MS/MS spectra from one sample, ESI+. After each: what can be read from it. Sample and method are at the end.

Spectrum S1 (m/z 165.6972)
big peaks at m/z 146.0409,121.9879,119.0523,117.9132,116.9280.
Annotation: Likely inorganic or metal-containing ion. RT 205 s.

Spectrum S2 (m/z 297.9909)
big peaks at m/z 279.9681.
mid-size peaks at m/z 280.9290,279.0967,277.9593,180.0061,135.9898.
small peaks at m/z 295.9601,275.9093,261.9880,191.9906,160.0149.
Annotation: Likely inorganic or metal-containing ion. RT 150 s.

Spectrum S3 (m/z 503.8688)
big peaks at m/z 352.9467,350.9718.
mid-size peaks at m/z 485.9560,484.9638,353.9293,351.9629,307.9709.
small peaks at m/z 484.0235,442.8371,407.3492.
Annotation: Likely inorganic or metal-containing ion. RT 119 s.

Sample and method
Sample origin: Fungi
Acquired on: amaZon X
Preparation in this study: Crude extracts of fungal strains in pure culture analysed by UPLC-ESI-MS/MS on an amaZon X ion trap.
Sample: setting: root endosphere isolate; material: crude extract of pure fungal culture; method: UPLC-ESI-MS/MS, amaZon X
Data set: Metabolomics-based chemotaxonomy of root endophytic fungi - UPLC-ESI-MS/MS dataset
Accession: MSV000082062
